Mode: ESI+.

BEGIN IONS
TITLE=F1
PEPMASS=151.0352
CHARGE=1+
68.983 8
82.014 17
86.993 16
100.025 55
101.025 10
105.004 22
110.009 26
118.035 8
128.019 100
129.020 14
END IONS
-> Reads as magnesium adduct ion (MgC5H7N2O2+). Estimated probability 0.79. Retention 298 s.

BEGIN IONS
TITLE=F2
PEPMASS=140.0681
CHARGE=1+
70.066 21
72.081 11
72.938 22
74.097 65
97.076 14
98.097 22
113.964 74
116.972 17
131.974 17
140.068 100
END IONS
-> Formula: undetermined. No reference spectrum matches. Retention 293 s.

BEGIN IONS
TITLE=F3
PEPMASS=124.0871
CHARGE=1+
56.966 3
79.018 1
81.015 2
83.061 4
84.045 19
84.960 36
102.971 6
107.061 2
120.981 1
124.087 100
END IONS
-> Best ion formula, uncertain: C6H10N3+. A better scan would help confirm this. Retention 292 s.

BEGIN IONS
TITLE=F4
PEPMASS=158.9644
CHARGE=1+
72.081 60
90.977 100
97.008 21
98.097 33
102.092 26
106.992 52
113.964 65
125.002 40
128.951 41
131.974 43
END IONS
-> Likely inorganic or metal-containing ion. A better scan would help confirm this. Estimated probability 0.78. Retention 292 s.

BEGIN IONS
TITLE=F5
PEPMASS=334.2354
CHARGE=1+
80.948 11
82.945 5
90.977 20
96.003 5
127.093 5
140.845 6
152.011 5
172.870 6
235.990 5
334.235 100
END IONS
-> The ion is C18H33NNaO3+. Another ion of the same compound would help confirm this. Retention 294 s.

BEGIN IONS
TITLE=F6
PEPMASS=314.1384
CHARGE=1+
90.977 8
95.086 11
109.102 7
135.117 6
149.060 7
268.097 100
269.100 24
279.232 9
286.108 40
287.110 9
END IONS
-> Tentatively Coumarin 314, CCOC(=O)c1cc2cc3c4c(c2oc1=O)CCCN4CCC3 (C18H19NO4, [M+H]+). Class: Coumarins and derivatives. Estimated probability 0.52. Retention 292 s.
Candidates for C18H19NO4 [M+H]+, with the chance of each: 0.52 Coumarin 314, CCOC(=O)c1cc2cc3c4c(c2oc1=O)CCCN4CCC3; 0.48 something else
Assigned peaks: 95.086 C7H11+; 109.102 C8H13+; 135.117 C10H15+; 149.060 C9H9O2+; 268.097 C16H14NO3+; 286.108 C16H16NO4+

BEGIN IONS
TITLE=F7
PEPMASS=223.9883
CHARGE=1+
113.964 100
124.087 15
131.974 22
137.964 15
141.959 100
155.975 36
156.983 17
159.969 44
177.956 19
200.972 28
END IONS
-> Likely inorganic or metal-containing ion. Estimated probability 0.80. Retention 288 s.

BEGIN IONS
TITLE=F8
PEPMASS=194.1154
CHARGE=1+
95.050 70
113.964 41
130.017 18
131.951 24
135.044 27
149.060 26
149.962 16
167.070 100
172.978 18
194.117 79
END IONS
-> Likely inorganic or metal-containing ion. A better scan would help confirm this. Estimated probability 0.78. Retention 293 s.

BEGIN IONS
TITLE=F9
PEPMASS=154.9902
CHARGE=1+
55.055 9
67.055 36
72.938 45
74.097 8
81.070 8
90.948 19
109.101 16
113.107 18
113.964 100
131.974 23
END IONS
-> Reads as iron adduct ion (FeC4H7N2O+). Estimated probability 0.94. Retention 290 s.

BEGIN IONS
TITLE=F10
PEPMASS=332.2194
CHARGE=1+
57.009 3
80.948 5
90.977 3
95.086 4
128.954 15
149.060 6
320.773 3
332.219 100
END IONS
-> Best ion formula, uncertain: C18H31NNaO3+. A better scan would help confirm this. Retention 295 s.

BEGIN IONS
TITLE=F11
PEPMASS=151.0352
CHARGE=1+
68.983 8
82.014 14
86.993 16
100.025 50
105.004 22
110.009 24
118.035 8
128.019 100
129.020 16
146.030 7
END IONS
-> Reads as magnesium adduct ion (MgC5H7N2O2+). Estimated probability 0.79. Retention 288 s.

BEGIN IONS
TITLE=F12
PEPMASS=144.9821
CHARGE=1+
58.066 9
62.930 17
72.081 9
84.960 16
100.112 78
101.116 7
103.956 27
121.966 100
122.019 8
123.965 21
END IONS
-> Likely inorganic or metal-containing ion. Estimated probability 0.80. Retention 290 s.

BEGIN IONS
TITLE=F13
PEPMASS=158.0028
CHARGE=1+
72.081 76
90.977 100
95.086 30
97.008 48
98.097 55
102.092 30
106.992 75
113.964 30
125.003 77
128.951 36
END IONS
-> Formula: undetermined. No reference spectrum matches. Retention 290 s.

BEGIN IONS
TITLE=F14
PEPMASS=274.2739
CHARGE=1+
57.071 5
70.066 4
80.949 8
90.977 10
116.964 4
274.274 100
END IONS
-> The ion is C16H36NO2+. Retention 286 s.

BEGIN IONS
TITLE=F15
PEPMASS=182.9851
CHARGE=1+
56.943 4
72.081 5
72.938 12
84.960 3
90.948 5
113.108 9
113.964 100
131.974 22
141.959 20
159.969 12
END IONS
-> Likely inorganic or metal-containing ion. Estimated probability 0.80. Retention 292 s.

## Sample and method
Instrument: Q Exactive
Study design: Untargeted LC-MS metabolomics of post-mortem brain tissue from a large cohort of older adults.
Material: standard mix
Run type: standard
Title: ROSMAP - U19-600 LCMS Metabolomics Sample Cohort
